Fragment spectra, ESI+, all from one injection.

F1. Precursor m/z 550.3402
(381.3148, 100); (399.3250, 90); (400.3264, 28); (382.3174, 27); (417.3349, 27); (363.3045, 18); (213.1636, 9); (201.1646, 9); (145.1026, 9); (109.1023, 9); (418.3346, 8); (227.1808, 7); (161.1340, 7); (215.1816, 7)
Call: C27H52NO8S+; most likely C27H48O8S as [M+NH4]+. No structure assigned. Retention 295 s.

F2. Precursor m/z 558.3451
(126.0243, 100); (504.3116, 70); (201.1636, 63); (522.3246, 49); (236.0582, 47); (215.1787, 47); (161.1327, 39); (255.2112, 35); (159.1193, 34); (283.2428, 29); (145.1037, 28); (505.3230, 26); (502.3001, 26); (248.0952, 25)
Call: C29H52NO7S+; most likely C29H51NO7S as [M+H]+. No structure assigned. Confidence 0.97. Retention 298 s.
Peaks: 145.1037 C8H17S+ | 159.1193 C9H19S+ | 161.1327 C12H17+ | 201.1636 C15H21+ | 215.1787 C16H23+ | 236.0582 C8H14NO5S+ | 248.0952 C10H18NO4S+ | 255.2112 C19H27+ | 522.3246 C29H48NO5S+ (2 H2O lost)
Chance of each structure for C29H51NO7S [M+H]+: CC(CCC(O)C(C)C(=O)NCCS(=O)(=O)O)C1CCC2C3C(O)CC4CC(O)CCC4(C)C3CCC12C (in silico): 0.17 | other: 0.83

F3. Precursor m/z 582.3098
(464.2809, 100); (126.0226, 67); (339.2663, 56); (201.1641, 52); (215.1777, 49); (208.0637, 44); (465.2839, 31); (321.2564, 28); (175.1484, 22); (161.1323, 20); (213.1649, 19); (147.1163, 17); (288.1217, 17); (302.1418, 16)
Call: Unknown. Retention 300 s.

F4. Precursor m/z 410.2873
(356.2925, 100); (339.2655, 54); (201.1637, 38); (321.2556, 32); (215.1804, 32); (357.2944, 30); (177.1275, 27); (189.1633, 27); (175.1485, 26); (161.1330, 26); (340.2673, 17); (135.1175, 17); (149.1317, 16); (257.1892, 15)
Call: Tentative composition C23H40NO5+. This scan alone may not settle the call. Confidence 0.73. Retention 304 s.
Peaks: 135.1175 C10H15+ | 149.1317 C11H17+ | 161.1330 C12H17+ | 175.1485 C13H19+ | 177.1275 C12H17O+ | 189.1633 C14H21+ | 201.1637 C15H21+ | 215.1804 C16H23+

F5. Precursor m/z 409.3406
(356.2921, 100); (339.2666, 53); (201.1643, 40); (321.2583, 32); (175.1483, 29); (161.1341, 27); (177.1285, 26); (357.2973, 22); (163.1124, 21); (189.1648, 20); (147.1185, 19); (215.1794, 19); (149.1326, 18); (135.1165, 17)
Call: Tentatively CC(CCC(N)=O)C1CCC2C3C(O)CC4CC(O)CCC4(C)C3CCC12C or a related isomer (C24H41NO3, [M+NH4]+). Likely class: Steroids and steroid derivatives. Confidence 0.51. Retention 305 s.
Peaks: 135.1165 C10H15+ | 147.1185 C11H15+ | 149.1326 C11H17+ | 161.1341 C12H17+ | 163.1124 C11H15O+ | 175.1483 C13H19+ | 177.1285 C12H17O+ | 189.1648 C14H21+ | 201.1643 C15H21+ | 215.1794 C16H23+ | 339.2666 C19H35N2O3+ (C5H10 lost) | 356.2921 C24H38NO+ (2 H2O + NH3 lost)
Chance of each structure for C24H41NO3 [M+NH4]+: CC(CCC(N)=O)C1CCC2C3C(O)CC4CC(O)CCC4(C)C3CCC12C: 0.41 | CC(CCC(N)=O)C1CCC2C3CC(O)C4CC(O)CCC4(C)C3CCC12C (in silico): 0.05 | CC(CCC(N)=O)C1CCC2C3CCC4CC(O)CCC4(C)C3CC(O)C12C: 0.04 | other: 0.50

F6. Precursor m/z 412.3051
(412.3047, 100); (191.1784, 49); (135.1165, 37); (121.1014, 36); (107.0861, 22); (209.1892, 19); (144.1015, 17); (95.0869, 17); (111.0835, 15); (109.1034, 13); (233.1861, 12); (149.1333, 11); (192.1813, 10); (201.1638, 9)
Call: Tentative composition C23H42NO5+. This scan alone may not settle the call. Confidence 0.79. Retention 311 s.
Peaks: 95.0869 C7H11+ | 107.0861 C8H11+ | 121.1014 C9H13+ | 135.1165 C10H15+ | 144.1015 C7H14NO2+ | 149.1333 C11H17+ | 191.1784 C14H23+ | 201.1638 C15H21+ | 209.1892 C14H25O+ | 412.3047 precursor

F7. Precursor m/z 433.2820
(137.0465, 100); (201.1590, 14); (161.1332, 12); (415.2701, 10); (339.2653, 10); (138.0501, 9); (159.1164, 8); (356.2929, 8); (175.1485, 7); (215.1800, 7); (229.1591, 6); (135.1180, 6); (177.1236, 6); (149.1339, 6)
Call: Formula candidates: C23H37N4O4+, score 0.15. Precursor loses H2O to 415.2701. Small ions: 161.1332 C12H17+, 149.1339 C11H17+, 135.1180 C10H15+. Retention 312 s.

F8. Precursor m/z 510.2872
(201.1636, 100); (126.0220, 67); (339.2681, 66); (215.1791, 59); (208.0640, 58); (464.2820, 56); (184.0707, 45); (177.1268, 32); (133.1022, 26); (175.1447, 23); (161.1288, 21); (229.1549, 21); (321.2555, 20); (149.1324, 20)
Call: Precursor loses CH2O2 to 464.2820. Retention 313 s.

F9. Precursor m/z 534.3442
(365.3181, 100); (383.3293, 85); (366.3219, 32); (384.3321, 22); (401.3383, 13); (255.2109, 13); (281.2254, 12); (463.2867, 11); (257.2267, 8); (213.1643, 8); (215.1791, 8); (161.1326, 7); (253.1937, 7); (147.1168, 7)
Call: Tentative composition C27H52NO7S+. Retention 316 s.

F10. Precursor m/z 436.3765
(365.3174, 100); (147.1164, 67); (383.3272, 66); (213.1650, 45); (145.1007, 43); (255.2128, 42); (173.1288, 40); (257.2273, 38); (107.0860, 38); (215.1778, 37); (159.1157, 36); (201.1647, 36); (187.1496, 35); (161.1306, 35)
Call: C27H50NO3+; most likely C27H46O3 as [M+NH4]+. No structure assigned. Confidence 0.73. Retention 319 s.
Peaks: 107.0860 C8H11+ | 145.1007 C11H13+ | 147.1164 C11H15+ | 159.1157 C12H15+ | 187.1496 C14H19+ | 201.1647 C15H21+ | 213.1650 C16H21+ | 215.1778 C16H23+ | 365.3174 C27H41+ (H9NO3 lost) | 383.3272 C27H43O+ (2 H2O + NH3 lost)
Chance of each structure for C27H46O3 [M+NH4]+: CC(C)=CCCC(C)C1CCC2C3C(O)CC4CC(O)CCC4(C)C3CC(O)C12C: 0.11 | other: 0.89

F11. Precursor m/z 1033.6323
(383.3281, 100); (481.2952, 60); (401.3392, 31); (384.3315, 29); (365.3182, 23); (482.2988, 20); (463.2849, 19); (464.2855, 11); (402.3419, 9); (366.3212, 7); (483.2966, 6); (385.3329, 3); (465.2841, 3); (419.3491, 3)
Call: Tentative composition C54H97O14S2+. Confidence 0.57. Retention 320 s.
Peaks: 365.3182 C27H41+ | 383.3281 C27H43O+ | 401.3392 C27H45O2+

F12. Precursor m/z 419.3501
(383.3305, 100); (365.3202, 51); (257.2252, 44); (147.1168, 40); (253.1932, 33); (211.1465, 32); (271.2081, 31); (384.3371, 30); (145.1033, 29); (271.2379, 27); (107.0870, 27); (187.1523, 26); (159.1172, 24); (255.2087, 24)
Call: Composition C27H47O3+; not identified further. Likely class: Steroids and steroid derivatives. This scan alone may not settle the call. Confidence 0.97. Retention 322 s.
Peaks: 107.0870 C8H11+ | 147.1168 C11H15+ | 159.1172 C12H15+ | 211.1465 C16H19+ | 257.2252 C19H29+ | 365.3202 C27H41+ (3 H2O lost) | 383.3305 C27H43O+ (2 H2O lost)

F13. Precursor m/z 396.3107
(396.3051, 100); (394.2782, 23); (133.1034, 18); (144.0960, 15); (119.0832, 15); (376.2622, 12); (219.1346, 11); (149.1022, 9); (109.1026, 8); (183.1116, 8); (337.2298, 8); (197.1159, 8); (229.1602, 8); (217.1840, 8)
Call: Small ions: 109.1026 C8H13+. Retention 323 s.

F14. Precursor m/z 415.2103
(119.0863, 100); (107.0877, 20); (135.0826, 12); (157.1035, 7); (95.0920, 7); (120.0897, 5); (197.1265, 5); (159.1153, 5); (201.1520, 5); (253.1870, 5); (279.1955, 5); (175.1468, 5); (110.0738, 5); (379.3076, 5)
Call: C24H31O6+; most likely C24H30O6 as [M+H]+. No structure assigned. Confidence 0.77. Retention 324 s.
Peaks: 119.0863 C9H11+ | 159.1153 C12H15+ | 175.1468 C13H19+ | 279.1955 C17H27O3+

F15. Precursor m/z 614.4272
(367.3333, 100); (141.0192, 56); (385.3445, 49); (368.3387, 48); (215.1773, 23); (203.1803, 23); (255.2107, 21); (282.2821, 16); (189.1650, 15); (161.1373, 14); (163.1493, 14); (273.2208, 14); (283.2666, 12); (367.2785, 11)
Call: C33H60NO9+; most likely C33H56O9 as [M+NH4]+. No structure assigned. Retention 330 s.

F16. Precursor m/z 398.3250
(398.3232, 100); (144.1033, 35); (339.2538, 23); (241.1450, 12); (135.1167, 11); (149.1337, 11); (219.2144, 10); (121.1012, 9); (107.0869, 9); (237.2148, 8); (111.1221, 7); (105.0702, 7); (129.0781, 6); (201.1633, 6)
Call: Tentative composition C23H44NO4+. Confidence 0.89. Retention 336 s.
Peaks: 105.0702 C8H9+ | 107.0869 C8H11+ | 121.1012 C9H13+ | 135.1167 C10H15+ | 144.1033 C7H14NO2+ | 149.1337 C11H17+ | 201.1633 C15H21+ | 241.1450 C13H21O4+ | 339.2538 C20H35O4+ (C3H9N lost) | 398.3232 precursor

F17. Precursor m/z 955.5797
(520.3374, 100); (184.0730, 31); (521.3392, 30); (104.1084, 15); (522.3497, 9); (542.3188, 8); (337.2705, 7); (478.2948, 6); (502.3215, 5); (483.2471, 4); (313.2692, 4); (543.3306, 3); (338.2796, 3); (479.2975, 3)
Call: Tentative composition C46H89N2O14P2+. This scan alone may not settle the call. Much of the strong signal is not assigned to this ion. Retention 343 s.

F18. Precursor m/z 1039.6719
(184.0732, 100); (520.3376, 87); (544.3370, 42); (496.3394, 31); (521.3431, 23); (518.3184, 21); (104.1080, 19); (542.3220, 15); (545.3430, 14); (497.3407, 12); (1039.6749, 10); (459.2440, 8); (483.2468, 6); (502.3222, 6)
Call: Tentatively the lipid LPC 18:2 (C26H50NO7P, [2M+H]+). Another ion of the same compound would help confirm this. Confidence 0.54. Retention 346 s.
Peaks: 104.1080 C5H14NO+ | 184.0732 C5H15NO4P+ | 1039.6749 precursor

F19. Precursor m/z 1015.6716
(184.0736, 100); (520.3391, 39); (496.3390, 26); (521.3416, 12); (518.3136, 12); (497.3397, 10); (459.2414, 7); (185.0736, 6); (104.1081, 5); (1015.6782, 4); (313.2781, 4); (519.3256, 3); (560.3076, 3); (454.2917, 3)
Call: Tentatively the lipid LPC 17:1 (C25H50NO7P, [2M+H]+). Another ion of the same compound would help confirm this. Confidence 0.54. Retention 349 s.
Peaks: 104.1081 C5H14NO+ | 184.0736 C5H15NO4P+ | 1015.6782 precursor

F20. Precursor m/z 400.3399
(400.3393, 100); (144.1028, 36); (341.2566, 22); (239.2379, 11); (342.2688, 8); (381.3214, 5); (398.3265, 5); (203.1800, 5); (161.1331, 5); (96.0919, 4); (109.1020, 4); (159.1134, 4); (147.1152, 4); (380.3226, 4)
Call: Tentative composition C23H46NO4+. Confidence 0.56. Retention 356 s.
Peaks: 109.1020 C8H13+ | 144.1028 C7H14NO2+ | 161.1331 C12H17+ | 203.1800 C15H23+ | 239.2379 C16H31O+ | 400.3393 precursor

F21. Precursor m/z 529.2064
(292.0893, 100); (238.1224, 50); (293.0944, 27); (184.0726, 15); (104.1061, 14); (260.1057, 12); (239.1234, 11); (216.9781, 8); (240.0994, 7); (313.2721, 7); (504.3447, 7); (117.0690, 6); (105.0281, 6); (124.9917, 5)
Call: Likely Asperphenamate, O=C(NC(COC(=O)C(Cc1ccccc1)NC(=O)c1ccccc1)Cc1ccccc1)c1ccccc1 (C32H30N2O4, [M+Na]+). Confidence 0.85. Retention 360 s.
Peaks: 104.1061 C5H14NO+ | 105.0281 C2H5N2O3+ | 184.0726 C10H11NNaO+ | 240.0994 C13H15NNaO2+
Chance of each structure for C32H30N2O4 [M+Na]+: Asperphenamate, O=C(NC(COC(=O)C(Cc1ccccc1)NC(=O)c1ccccc1)Cc1ccccc1)c1ccccc1: 0.85 | other: 0.15

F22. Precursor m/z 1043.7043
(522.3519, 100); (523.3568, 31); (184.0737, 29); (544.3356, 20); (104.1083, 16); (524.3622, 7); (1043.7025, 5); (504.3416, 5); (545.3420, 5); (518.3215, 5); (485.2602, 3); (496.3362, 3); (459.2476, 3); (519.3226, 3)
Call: Composition C52H105N2O14P2+; not identified further. Much of the strong signal is not assigned to this ion. Retention 363 s.

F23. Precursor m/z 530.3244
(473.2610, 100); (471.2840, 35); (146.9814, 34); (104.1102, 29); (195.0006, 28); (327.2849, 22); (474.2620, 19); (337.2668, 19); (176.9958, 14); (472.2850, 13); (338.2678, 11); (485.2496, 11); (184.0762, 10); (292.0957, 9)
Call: Composition C27H49NO7P+; not identified further. This scan alone may not settle the call. Retention 368 s.

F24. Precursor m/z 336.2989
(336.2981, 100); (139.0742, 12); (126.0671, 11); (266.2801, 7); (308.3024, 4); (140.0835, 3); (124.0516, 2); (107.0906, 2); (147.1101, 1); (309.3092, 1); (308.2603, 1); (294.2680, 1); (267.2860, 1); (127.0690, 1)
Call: Tentative composition C20H38N3O+. This scan alone may not settle the call. Confidence 0.72. Retention 369 s.
Peaks: 124.0516 C5H6N3O+ | 126.0671 C5H8N3O+ | 140.0835 C6H10N3O+ | 336.2981 precursor

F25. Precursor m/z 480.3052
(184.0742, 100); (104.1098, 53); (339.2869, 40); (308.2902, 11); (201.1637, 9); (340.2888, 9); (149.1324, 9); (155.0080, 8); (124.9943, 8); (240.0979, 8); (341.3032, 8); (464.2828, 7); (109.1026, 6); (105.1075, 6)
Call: Tentative composition C23H47NO7P+. Confidence 0.69. Retention 371 s.
Peaks: 109.1026 C8H13+ | 149.1324 C11H17+ | 201.1637 C15H21+ | 240.0979 C8H19NO5P+ | 339.2869 C21H39O3+ | 341.3032 C21H41O3+

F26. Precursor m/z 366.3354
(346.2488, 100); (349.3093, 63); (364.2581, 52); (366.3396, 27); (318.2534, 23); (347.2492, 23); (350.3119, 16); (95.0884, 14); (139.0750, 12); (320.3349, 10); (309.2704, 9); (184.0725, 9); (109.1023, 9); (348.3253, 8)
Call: Tentative composition C23H44NO2+. Much of the strong signal is not assigned to this ion. Retention 376 s.

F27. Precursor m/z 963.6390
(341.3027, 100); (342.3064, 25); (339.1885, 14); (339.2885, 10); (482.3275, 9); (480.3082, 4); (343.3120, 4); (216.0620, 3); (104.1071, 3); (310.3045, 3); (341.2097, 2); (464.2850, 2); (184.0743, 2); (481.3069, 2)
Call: Tentative composition C46H97N2O14P2+. Confidence 0.75. Retention 376 s.
Peaks: 339.2885 C21H39O3+ | 341.3027 C21H41O3+

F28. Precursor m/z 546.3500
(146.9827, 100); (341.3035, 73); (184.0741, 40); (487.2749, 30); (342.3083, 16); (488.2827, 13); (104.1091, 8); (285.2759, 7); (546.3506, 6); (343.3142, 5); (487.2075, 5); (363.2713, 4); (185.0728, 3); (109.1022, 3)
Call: Likely the lipid LPC 18:0 (C26H54NO7P, [M+Na]+). Confidence 0.77. Retention 379 s.
Peaks: 341.3035 C21H41O3+ | 487.2749 C23H45NaO7P+ (C3H9N lost) | 546.3506 precursor

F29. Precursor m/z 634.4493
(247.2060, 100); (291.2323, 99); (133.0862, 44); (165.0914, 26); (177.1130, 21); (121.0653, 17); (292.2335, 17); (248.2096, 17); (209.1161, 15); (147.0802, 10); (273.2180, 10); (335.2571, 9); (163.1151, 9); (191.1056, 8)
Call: [M+NH4]+ of C33H60O10; best candidate, uncertain: Nonoxynol-9, CCCCCCCCCc1ccc(OCCOCCOCCOCCOCCOCCOCCOCCOCCO)cc1. Confidence 0.53. Retention 387 s.
Peaks: 121.0653 C8H9O+ | 133.0862 C6H13O3+ | 147.0802 C10H11O+ | 165.0914 C10H13O2+ | 177.1130 C8H17O4+ | 191.1056 C12H15O2+ | 209.1161 C12H17O3+ | 247.2060 C17H27O+ | 291.2323 C19H31O2+ | 335.2571 C21H35O3+
Chance of each structure for C33H60O10 [M+NH4]+: Nonoxynol-9, CCCCCCCCCc1ccc(OCCOCCOCCOCCOCCOCCOCCOCCOCCO)cc1: 0.53 | CCC(C)CCC(CC)c1ccc(OCCOCCOCCOCCOCCOCCOCCOCCOCCO)cc1: 0.07 | CCC(C)CC(C)(CC)c1ccc(OCCOCCOCCOCCOCCOCCOCCOCCOCCO)cc1: 0.06 | CCCCCCC(C)(C)c1ccc(OCCOCCOCCOCCOCCOCCOCCOCCOCCO)cc1: 0.05 | other: 0.29

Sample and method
Source given for the study: animalia
Acquired on: maXis
Preparation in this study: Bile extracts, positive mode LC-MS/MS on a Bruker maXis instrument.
Material: bile
Method: positive mode LC-MS/MS, maXis
Dataset: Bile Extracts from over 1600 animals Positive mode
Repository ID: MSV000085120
